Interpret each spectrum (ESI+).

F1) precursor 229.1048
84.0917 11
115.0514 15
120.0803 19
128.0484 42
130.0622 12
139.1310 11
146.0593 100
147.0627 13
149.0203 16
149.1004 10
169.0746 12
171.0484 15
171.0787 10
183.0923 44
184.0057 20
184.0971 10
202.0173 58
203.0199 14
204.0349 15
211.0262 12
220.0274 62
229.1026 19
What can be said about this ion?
Formula: undetermined. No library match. tR 2.5 min.

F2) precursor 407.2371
86.0967 28 C5H12N+
120.0801 100 C8H10N+
128.1055 12
130.0840 11
140.1058 12 C8H14NO+
145.0585 11
145.1049 10
164.1076 24 C10H14NO+
166.1150 12
179.1198 11
183.1123 11 C9H15N2O2+
200.1344 14
210.1175 12
212.1321 25
214.0468 78
230.1389 58 C11H20NO4+ loss of C7H15NO4
231.1349 14 C10H19N2O4+ loss of C8H16O4
233.1669 15
260.0883 12
323.1965 40 C17H27N2O4+ loss of CH8O4
359.2468 12
371.2179 11 C18H31N2O6+ loss of 2 H2O
What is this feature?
Best ion formula, uncertain: C18H35N2O8+. The call may need more than this one scan. tR 2.5 min.

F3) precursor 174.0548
77.1077 8
91.0557 8
96.9372 10
102.0384 9
104.0487 13 C7H6N+ loss of C3H2O2
105.0557 11
106.9646 8
110.0834 8
117.0610 8
118.0622 11
120.0308 9
127.1666 7
128.0494 100 C9H6N+ loss of CH2O2
129.0518 25
132.0442 25 C8H6NO+ loss of C2H2O
133.0500 17
138.9856 8
145.8749 8
146.0601 29 C9H8NO+ loss of CO
147.0613 12
156.9615 20
161.0806 9
Which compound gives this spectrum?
C10H8NO2+; most likely C10H7NO2 as [M+H]+. No structure assigned. This scan alone may not settle the call. tR 2.5 min.
Possible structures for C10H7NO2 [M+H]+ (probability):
- 1-Nitroso-2-naphthol, O=Nc1c(O)ccc2ccccc12 (0.10)
- 2-quinolinecarboxylic acid, O=C(O)c1ccc2ccccc2n1 (0.05)
- Quinoline-3-carboxylic acid, O=C(O)c1cnc2ccccc2c1 (0.04)
- something else (0.81)

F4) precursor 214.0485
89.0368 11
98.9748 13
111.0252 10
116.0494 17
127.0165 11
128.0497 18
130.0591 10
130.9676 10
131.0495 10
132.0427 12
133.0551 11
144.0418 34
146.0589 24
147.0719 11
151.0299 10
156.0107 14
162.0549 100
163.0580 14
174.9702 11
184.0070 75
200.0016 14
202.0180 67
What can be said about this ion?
Fragments with one fitting formula: 128.0497 C9H6N+, 116.0494 C8H6N+. Formula: undetermined. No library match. tR 2.5 min.

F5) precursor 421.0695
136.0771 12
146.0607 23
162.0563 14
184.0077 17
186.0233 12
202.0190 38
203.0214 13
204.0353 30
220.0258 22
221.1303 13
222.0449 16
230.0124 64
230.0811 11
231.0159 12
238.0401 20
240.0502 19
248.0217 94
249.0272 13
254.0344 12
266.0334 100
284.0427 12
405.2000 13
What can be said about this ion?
Ranked ion formulas (unconfirmed): C18H17N2O8S+ (score 0.26, explains 89%). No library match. tR 2.6 min.

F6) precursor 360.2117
86.0950 78
102.0550 29 C4H8NO2+
107.0489 22 C7H7O+
110.0694 24
111.0806 22 C7H11O+
137.0976 21
139.0723 27 C3H11N2O4+
146.0616 30
150.0535 31
173.1270 26 C8H17N2O2+ loss of C8H13NO4
178.0482 29
183.0922 20 C12H11N2+ loss of C4H19NO6
183.1120 100 C9H15N2O2+ loss of C7H15NO4
184.1161 27
195.0307 21
201.1245 20 C9H17N2O3+ loss of C7H13NO3
203.9761 20
215.1400 39 C10H19N2O3+ loss of C6H11NO3
229.1188 61 C10H17N2O4+ loss of C6H13NO2
243.1356 21 C11H19N2O4+ loss of C5H11NO2
266.0317 21
305.1542 22
Annotation?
C16H30N3O6+; most likely C16H29N3O6 as [M+H]+. No structure assigned. This scan alone may not settle the call. tR 2.6 min.

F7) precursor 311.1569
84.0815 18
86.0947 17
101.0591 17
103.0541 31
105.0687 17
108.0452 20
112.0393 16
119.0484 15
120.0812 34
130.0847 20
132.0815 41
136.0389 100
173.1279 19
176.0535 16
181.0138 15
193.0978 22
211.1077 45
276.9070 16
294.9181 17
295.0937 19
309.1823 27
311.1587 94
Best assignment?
Fragments with one fitting formula: 132.0815 C9H10N+, 120.0812 C8H10N+, 112.0393 C5H6NO2+, 108.0452 C6H6NO+, 103.0541 C8H7+, 84.0815 C5H10N+. Ranked ion formulas (unconfirmed): C13H24N2NaO5+ (score 0.09, explains 73%). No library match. tR 2.6 min.

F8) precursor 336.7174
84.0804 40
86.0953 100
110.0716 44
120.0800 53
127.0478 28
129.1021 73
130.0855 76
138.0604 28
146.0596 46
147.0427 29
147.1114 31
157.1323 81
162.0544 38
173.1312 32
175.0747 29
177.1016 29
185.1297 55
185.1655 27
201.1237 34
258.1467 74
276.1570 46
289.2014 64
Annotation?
Fragments with one fitting formula: 86.0953 C5H12N+, 84.0804 C5H10N+. Formula: undetermined. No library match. tR 2.6 min.

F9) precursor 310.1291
91.0550 8 C7H7+
103.0535 6 C8H7+
105.0689 27 C8H9+
107.0483 6 C7H7O+
110.0702 6
116.0723 7
117.0592 6
118.0644 6 C8H8N+ loss of C7H12O6
120.0802 9 C8H10N+ loss of C7H10O6
129.1042 5
130.0644 20 C9H8N+ loss of C6H12O6
130.0905 6
131.0487 10 C9H7O+ loss of C6H13NO5
132.0806 100 C9H10N+ loss of C6H10O6
133.0841 10
136.0370 6
150.0914 5 C9H12NO+ loss of C6H8O5
178.0853 12 C10H12NO2+ loss of C5H8O4
193.0926 7
220.0233 6
264.1233 16 C14H18NO4+ loss of CH2O2
266.0292 6
Annotation?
C15H20NO6+; most likely C15H19NO6 as [M+H]+. No structure assigned. Class: Carboxylic acids and derivatives. This scan alone may not settle the call. tR 2.6 min.

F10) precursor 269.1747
91.0541 28 C7H7+ loss of C8H18O4
92.0489 39
105.0695 41 C8H9+ loss of C7H16O4
107.0860 29 C8H11+ loss of C7H14O4
108.0440 100
109.0643 21 C7H9O+ loss of C8H16O3
109.1013 20 C8H13+ loss of C7H12O4
111.0792 18 C7H11O+ loss of C8H14O3
119.0838 27
123.1183 18
131.0850 17 C10H11+ loss of C5H14O4
133.1005 70 C10H13+ loss of C5H12O4
135.0811 25 C9H11O+ loss of C6H14O3
145.0997 27
147.1158 20 C11H15+ loss of C4H10O4
149.0954 29 C10H13O+ loss of C5H12O3
156.0128 35
173.1331 31 C13H17+ loss of C2H8O4
175.1112 16 C12H15O+ loss of C3H10O3
179.1064 40 C11H15O2+ loss of C4H10O2
207.1391 28 C13H19O2+ loss of C2H6O2
215.1420 17 C15H19O+ loss of 3 H2O
Best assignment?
Best ion formula, uncertain: C15H25O4+. tR 2.6 min.

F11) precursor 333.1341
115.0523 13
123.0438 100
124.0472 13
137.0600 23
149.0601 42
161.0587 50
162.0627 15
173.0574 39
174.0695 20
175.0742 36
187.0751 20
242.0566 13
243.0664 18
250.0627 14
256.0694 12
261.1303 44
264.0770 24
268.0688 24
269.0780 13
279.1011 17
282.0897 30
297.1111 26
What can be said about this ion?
Precursor loses 2 H2O to 297.1111, 3 H2O to 279.1011, C6H10O4 to 187.0751. Formula: undetermined. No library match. tR 2.7 min.

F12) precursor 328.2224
84.0819 39 C5H10N+
86.0951 45 C5H12N+
97.0761 21 C5H9N2+
110.0706 30 C5H8N3+
116.0709 24 C5H10NO2+
119.0491 29 C8H7O+
120.0786 46
132.1035 27
136.0761 62 C8H10NO+ loss of C8H20N2O3
143.1148 27
146.0679 21
155.1234 31
161.0590 27 C10H9O2+ loss of C6H21N3O2
164.0926 100 C6H14NO4+ loss of C10H16N2
169.1343 73 C9H17N2O+ loss of C7H13NO3
178.0994 23
201.0620 27
207.0932 23
213.1567 23
265.1476 23
283.1669 24 C14H23N2O4+ loss of C2H7N
293.1494 20
Best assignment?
C16H30N3O4+; most likely C16H29N3O4 as [M+H]+. No structure assigned. This scan alone may not settle the call. tR 2.7 min.
Possible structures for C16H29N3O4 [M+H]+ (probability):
- Ile-Pro-Val, CCC(C)C(N)C(=O)N1CCCC1C(=O)NC(C(=O)O)C(C)C (0.32)
- Leu-Pro-Val, CC(C)CC(N)C(=O)N1CCCC1C(=O)NC(C(=O)O)C(C)C (0.03)
- something else (0.65)

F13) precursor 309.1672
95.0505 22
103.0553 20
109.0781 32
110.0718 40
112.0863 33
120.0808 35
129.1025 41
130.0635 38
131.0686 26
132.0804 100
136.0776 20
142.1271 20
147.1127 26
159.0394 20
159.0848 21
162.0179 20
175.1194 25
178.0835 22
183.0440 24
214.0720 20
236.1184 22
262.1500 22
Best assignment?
Precursor loses C6H10O5 to 147.1127, C6H12O6 to 129.1025. Fragments with one fitting formula: 132.0804 C9H10N+, 120.0808 C8H10N+, 103.0553 C8H7+. Formula: undetermined. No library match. tR 2.7 min.

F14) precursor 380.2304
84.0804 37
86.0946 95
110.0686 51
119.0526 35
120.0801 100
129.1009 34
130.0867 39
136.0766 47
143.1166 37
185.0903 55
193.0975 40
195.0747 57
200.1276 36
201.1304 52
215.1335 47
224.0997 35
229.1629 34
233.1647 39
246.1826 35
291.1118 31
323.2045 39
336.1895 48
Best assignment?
Fragments with one fitting formula: 136.0766 C8H10NO+, 84.0804 C5H10N+. Formula: undetermined. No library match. tR 2.7 min.

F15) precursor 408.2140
84.0793 16
86.0938 16
102.0560 12 C4H8NO2+
110.0701 18 C5H8N3+
120.0801 100 C8H10N+
121.0839 22
130.0650 13 C9H8N+
136.0757 11 C8H10NO+
146.0602 13 C9H8NO+
148.0607 11 C5H10NO4+
164.1080 14 C10H14NO+
169.0952 11
194.1143 10 C6H16N3O4+
196.1352 13
212.1301 20
218.1116 10
230.1370 38 C11H20NO4+ loss of C9H10N2O2
233.1667 17
323.1942 22 C17H27N2O4+ loss of C3H3NO2
324.2042 12
353.2076 14 C18H29N2O5+ loss of C2HNO
371.2213 10
Best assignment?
C20H30N3O6+; most likely C20H29N3O6 as [M+H]+. No structure assigned. This scan alone may not settle the call. tR 2.7 min.
Possible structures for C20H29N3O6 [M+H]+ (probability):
- Phe-Ile-Glu, CCC(C)C(NC(=O)C(N)Cc1ccccc1)C(=O)NC(CCC(=O)O)C(=O)O (0.15)
- Phe-Glu-Ile, CCC(C)C(NC(=O)C(CCC(=O)O)NC(=O)C(N)Cc1ccccc1)C(=O)O (0.07)
- Phe-Leu-Glu, CC(C)CC(NC(=O)C(N)Cc1ccccc1)C(=O)NC(CCC(=O)O)C(=O)O (0.07)
- Ile-Phe-Glu, CCC(C)C(N)C(=O)NC(Cc1ccccc1)C(=O)NC(CCC(=O)O)C(=O)O (0.03)
- something else (0.68)

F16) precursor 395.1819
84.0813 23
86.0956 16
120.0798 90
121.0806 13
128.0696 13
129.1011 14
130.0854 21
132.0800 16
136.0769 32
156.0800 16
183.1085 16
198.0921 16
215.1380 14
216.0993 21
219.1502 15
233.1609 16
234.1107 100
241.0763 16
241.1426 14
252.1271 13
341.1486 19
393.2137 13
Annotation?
Precursor loses 3 H2O to 341.1486, C6H8O6 to 219.1502. Fragments with one fitting formula: 136.0769 C8H10NO+, 86.0956 C5H12N+, 84.0813 C5H10N+. Ranked ion formulas (unconfirmed): C19H27N2O7+ (score 0.23, explains 91%). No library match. tR 2.7 min.

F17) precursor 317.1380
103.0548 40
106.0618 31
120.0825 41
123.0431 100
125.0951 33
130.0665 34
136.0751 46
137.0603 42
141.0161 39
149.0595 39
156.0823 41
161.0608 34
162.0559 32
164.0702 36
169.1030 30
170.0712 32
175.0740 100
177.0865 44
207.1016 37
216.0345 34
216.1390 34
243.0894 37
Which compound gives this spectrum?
Fragments with one fitting formula: 103.0548 C8H7+. Formula: undetermined. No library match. tR 2.8 min.

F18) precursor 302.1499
110.0719 8 C5H8N3+ loss of C11H12O3
114.0549 10 C5H8NO2+ loss of C11H12N2O
115.0535 8 C9H7+ loss of C7H13N3O3
116.0714 15 C5H10NO2+ loss of C11H10N2O
120.0830 8
124.0485 7
125.0712 13 C6H9N2O+ loss of C10H11NO2
129.0686 8 C10H9+ loss of C6H11N3O3
130.0654 28 C9H8N+ loss of C7H12N2O3
132.0806 84 C9H10N+ loss of C7H10N2O3
133.0837 9
142.0648 25 C10H8N+ loss of C6H12N2O3
143.0725 12
144.0816 26 C10H10N+ loss of C6H10N2O3
145.1012 8 C11H13+ loss of C5H7N3O3
147.0465 8
159.0914 100 C10H11N2+ loss of C6H9NO3
160.0955 13
164.0710 12 C9H10NO2+ loss of C7H10N2O
170.0609 26 C11H8NO+ loss of C5H12N2O2
186.0495 8
231.1198 36
What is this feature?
[M+H]+ of C16H19N3O3; probably trp-pro, NC(Cc1c[nH]c2ccccc12)C(=O)N1CCCC1C(=O)O or a near isomer. Class: Carboxylic acids and derivatives. tR 2.8 min.
Possible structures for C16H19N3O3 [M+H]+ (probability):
- trp-pro, NC(Cc1c[nH]c2ccccc12)C(=O)N1CCCC1C(=O)O (0.78)
- something else (0.22)

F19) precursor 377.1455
110.0712 4 C5H8N3+
120.0809 6 C8H10N+
136.0766 5 C8H10NO+
156.0769 5 C6H10N3O2+
164.1029 5 C5H14N3O3+
166.0854 8 C9H12NO2+
166.1245 4
172.0876 23 C10H10N3+
182.1190 7 C10H16NO2+ loss of C7H5N3O4
198.0668 8 C11H8N3O+ loss of C6H13NO5
200.0783 6
200.1287 9
216.0768 17 C11H10N3O2+ loss of C6H11NO4
218.1366 5
243.0876 100
244.0899 11
323.1924 5
359.1360 6 C17H19N4O5+ loss of H2O
377.1451 30 precursor
Identity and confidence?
Likely Riboflavin, Cc1cc2nc3c(=O)[nH]c(=O)nc-3n(CC(O)C(O)C(O)CO)c2cc1C (C17H20N4O6, [M+H]+). Class: Pteridines and derivatives. tR 2.8 min.
Possible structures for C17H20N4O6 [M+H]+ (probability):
- Riboflavin, Cc1cc2nc3c(=O)[nH]c(=O)nc-3n(CC(O)C(O)C(O)CO)c2cc1C (0.88)
- something else (0.12)

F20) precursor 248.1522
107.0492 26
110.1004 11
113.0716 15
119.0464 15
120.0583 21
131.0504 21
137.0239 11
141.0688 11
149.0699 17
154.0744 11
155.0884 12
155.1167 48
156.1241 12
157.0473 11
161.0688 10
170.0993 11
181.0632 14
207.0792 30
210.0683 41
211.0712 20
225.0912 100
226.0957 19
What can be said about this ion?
Fragments with one fitting formula: 113.0716 C5H9N2O+. Formula: undetermined. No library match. tR 2.8 min.

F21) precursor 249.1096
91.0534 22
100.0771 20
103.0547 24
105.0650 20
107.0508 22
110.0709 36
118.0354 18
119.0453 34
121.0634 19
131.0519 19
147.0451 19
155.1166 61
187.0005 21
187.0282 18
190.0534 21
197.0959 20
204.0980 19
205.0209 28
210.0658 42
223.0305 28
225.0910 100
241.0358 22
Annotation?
Fragments with one fitting formula: 105.0650 C3H9N2O2+. Formula: undetermined. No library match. tR 2.9 min.

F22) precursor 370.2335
84.0444 16 C4H6NO+
91.0541 24 C7H7+
95.0614 15 C5H7N2+
110.0701 100 C5H8N3+
111.0724 14
119.0809 15 C4H11N2O2+
120.0796 36 C8H10N+
130.0625 13
152.0348 13 C7H6NO3+
154.1180 13
156.0757 54 C6H10N3O2+
175.0787 13
183.0690 12
199.1827 13
209.0921 13 C10H13N2O3+ loss of C8H19NO2
211.1502 14
256.0865 14
279.1230 21
283.1143 13
324.1819 17 C17H26NO5+ loss of CH6N2
324.2273 44 C17H30N3O3+ loss of CH2O2
370.2330 69 precursor
Annotation?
Best ion formula, uncertain: C18H32N3O5+. tR 2.9 min.

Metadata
Species: Mus musculus
MS platform: maXis
Method: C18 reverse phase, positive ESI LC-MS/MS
Material: feces
Time: day after treatment: d16
Treatment stage: Post-treatment
Treatment: drinking water only (control)
MassIVE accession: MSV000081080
